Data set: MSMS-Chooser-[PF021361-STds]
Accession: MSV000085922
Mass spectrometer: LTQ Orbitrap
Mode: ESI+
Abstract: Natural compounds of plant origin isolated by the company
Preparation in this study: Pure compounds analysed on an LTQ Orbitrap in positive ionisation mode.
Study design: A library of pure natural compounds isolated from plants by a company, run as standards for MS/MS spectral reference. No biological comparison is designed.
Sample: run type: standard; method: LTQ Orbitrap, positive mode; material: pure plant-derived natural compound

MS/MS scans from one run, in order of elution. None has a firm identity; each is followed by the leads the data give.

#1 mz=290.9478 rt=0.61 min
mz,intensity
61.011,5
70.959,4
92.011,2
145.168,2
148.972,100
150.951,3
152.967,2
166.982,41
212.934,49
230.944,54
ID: Reads as inorganic or metal-containing ion.

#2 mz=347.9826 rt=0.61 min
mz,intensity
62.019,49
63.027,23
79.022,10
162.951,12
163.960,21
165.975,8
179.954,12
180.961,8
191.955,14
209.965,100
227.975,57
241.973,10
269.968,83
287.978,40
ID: Reads as inorganic or metal-containing ion.

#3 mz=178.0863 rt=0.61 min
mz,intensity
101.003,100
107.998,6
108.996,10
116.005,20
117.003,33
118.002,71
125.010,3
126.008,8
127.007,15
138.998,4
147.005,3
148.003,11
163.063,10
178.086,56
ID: Tentative composition C10H12NO2+.

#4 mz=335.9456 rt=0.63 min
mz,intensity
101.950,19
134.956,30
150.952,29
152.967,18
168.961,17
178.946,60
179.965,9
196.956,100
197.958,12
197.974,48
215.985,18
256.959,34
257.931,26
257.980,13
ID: Reads as inorganic or metal-containing ion.

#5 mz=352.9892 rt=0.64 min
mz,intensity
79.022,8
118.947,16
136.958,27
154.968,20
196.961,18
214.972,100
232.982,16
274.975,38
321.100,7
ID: Reads as inorganic or metal-containing ion.

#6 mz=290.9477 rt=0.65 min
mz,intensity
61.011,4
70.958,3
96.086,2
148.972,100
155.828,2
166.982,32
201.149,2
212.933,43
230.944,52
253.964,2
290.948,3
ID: Reads as inorganic or metal-containing ion.

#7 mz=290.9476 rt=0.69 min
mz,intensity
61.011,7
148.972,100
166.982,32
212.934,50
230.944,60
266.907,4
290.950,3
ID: Reads as inorganic or metal-containing ion.

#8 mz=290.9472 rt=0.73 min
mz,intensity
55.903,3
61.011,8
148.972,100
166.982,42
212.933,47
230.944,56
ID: Reads as inorganic or metal-containing ion.

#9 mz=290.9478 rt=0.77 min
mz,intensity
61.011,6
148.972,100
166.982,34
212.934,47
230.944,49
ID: Reads as inorganic or metal-containing ion.

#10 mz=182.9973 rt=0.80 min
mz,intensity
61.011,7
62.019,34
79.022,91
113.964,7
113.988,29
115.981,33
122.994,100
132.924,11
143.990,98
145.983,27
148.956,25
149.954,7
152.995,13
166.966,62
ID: Reads as iron adduct ion (FeC4H7N4O+). This scan alone may not settle the call.

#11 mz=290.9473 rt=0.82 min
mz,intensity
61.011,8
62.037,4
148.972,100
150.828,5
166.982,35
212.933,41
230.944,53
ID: Reads as inorganic or metal-containing ion.

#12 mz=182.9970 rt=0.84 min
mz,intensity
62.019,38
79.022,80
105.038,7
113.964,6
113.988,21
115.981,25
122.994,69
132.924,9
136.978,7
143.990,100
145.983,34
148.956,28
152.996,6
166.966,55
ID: Reads as iron adduct ion (FeC4H7N4O+). This scan alone may not settle the call.

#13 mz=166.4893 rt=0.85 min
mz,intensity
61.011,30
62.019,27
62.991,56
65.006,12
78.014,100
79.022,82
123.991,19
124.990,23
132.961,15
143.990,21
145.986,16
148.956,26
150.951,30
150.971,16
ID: Unassigned.

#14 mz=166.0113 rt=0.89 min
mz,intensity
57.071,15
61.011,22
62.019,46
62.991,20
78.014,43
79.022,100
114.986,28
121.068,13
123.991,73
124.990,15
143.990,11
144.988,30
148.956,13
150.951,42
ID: No confident match or formula.

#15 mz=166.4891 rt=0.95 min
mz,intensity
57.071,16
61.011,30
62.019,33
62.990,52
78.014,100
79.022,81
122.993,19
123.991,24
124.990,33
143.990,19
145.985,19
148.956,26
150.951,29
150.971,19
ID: Unknown.

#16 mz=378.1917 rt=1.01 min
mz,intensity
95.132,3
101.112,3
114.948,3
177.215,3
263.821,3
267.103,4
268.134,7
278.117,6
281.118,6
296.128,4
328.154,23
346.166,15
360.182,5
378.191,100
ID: Neutral losses: H2O to 360.182, CH4O to 346.166. Tentative composition C20H28NO6+.
Ranked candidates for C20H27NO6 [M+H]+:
COC1CC2(O)C3CC4C5(O)CCC(OC)C4(C3NC5)C3C(=O)C(=O)C1C32, p=17%
COC1CC2(O)C3CC4C5(O)CCC(OC)C4(C4=C(O)C(=O)C1C42)C3NC5, p=15%
none of these, p=68%

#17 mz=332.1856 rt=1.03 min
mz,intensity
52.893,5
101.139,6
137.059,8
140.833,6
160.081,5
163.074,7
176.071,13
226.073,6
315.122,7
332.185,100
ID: Tentative composition C19H26NO4+. This scan alone may not settle the call.

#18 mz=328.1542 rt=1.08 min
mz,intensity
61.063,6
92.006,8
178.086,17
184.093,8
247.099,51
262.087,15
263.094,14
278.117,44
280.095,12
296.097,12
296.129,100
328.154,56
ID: Neutral losses: CH4O to 296.129. C19H22NO4+; most likely C19H21NO4 as [M+H]+. No structure assigned.

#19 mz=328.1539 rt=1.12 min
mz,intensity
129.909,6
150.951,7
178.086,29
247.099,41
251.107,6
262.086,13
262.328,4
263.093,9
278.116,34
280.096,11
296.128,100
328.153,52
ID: Neutral losses: CH4O to 296.128. C19H22NO4+; most likely C19H21NO4 as [M+H]+. No structure assigned.

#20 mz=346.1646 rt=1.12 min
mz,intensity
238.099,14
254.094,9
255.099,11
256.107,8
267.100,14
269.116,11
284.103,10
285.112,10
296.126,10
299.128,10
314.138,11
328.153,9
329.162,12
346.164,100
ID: Neutral losses: H2O to 328.153, CH4O to 314.138, C3H9NO2 to 255.099. C19H24NO5+; most likely C19H23NO5 as [M+H]+. No structure assigned.

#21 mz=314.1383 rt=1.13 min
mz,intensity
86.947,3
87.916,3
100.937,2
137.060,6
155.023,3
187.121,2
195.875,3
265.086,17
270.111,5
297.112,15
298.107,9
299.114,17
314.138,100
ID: Neutral losses: NH3 to 297.112. C18H20NO4+; most likely C18H19NO4 as [M+H]+. No structure assigned.

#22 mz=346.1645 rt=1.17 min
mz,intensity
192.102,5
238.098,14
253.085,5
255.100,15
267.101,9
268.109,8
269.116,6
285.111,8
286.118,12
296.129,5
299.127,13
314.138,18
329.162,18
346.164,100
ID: Neutral losses: CH4O to 314.138, C3H9NO2 to 255.100. C19H24NO5+; most likely C19H23NO5 as [M+H]+. No structure assigned.

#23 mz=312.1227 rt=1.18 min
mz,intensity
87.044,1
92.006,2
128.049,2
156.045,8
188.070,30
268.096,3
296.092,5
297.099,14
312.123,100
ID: [M+H]+ of C18H17NO4; a weak lead is COc1cc(Cc2nccc3cc(O)c(OC)cc23)ccc1O or something close to it. Likely class: Isoquinolines and derivatives.
Ranked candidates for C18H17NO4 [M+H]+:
COc1cc(Cc2nccc3cc(OC)c(O)cc23)ccc1O, p=15%
COc1cc(Cc2nccc3cc(O)c(OC)cc23)ccc1O, p=4%
none of these, p=81%

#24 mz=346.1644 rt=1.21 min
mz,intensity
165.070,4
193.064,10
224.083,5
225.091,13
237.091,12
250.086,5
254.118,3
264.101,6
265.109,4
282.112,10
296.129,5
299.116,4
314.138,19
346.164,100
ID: Neutral losses: CH4O to 314.138. Tentative composition C19H24NO5+.

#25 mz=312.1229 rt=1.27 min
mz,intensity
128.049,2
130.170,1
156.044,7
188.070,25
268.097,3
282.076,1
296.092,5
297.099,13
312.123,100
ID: [M+H]+ of C18H17NO4; a weak lead is COc1cc(Cc2nccc3cc(O)c(OC)cc23)ccc1O or something close to it. Likely class: Isoquinolines and derivatives.
Ranked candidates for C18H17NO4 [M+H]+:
COc1cc(Cc2nccc3cc(OC)c(O)cc23)ccc1O, p=15%
COc1cc(Cc2nccc3cc(O)c(OC)cc23)ccc1O, p=4%
none of these, p=81%

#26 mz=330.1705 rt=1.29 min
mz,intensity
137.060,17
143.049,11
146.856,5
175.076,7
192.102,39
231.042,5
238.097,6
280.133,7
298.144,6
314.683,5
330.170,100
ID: Neutral losses: CH4O to 298.144. Likely Reticuline, COc1ccc(CC2c3cc(O)c(OC)cc3CCN2C)cc1O (C19H23NO4, [M+H]+). Likely class: Isoquinolines and derivatives.
Ranked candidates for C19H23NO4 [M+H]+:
Reticuline, COc1ccc(CC2c3cc(O)c(OC)cc3CCN2C)cc1O, p=80%
COc1ccc(CC2c3cc(OC)c(O)cc3CCN2C)cc1O, p=4%
none of these, p=16%

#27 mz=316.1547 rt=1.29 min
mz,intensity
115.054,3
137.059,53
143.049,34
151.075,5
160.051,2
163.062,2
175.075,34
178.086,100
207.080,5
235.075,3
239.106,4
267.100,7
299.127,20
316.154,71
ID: Neutral losses: NH3 to 299.127. [M+H]+ of C18H21NO4; a weak lead is Norreticuline, COc1ccc(CC2NCCc3cc(OC)c(O)cc32)cc1O or something close to it.
Ranked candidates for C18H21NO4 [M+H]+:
Norreticuline, COc1ccc(CC2NCCc3cc(OC)c(O)cc32)cc1O, p=34%
COc1ccc(CC2CNCc3c2ccc(OC)c3O)cc1O, p=4%
nororientaline, COc1cc(CC2NCCc3cc(OC)c(O)cc32)ccc1O, p=4%
Norprotosinomenine, COc1ccc(CC2NCCc3cc(O)c(OC)cc32)cc1O, p=4%
none of these, p=54%

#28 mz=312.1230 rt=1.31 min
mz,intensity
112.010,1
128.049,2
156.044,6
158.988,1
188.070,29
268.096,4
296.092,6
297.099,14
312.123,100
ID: [M+H]+ of C18H17NO4; a weak lead is COc1cc(Cc2nccc3cc(O)c(OC)cc23)ccc1O or something close to it. Likely class: Isoquinolines and derivatives.
Ranked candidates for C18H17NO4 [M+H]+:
COc1cc(Cc2nccc3cc(OC)c(O)cc23)ccc1O, p=15%
COc1cc(Cc2nccc3cc(O)c(OC)cc23)ccc1O, p=4%
none of these, p=81%

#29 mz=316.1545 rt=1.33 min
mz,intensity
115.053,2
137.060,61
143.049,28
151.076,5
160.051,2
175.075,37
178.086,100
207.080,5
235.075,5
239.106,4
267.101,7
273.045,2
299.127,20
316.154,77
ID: Neutral losses: NH3 to 299.127. [M+H]+ of C18H21NO4; a weak lead is Norreticuline, COc1ccc(CC2NCCc3cc(OC)c(O)cc32)cc1O or something close to it. Likely class: Isoquinolines and derivatives.
Ranked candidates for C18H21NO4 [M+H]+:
Norreticuline, COc1ccc(CC2NCCc3cc(OC)c(O)cc32)cc1O, p=34%
COc1ccc(CC2CNCc3c2ccc(OC)c3O)cc1O, p=4%
nororientaline, COc1cc(CC2NCCc3cc(OC)c(O)cc32)ccc1O, p=4%
Norprotosinomenine, COc1ccc(CC2NCCc3cc(O)c(OC)cc32)cc1O, p=4%
none of these, p=54%
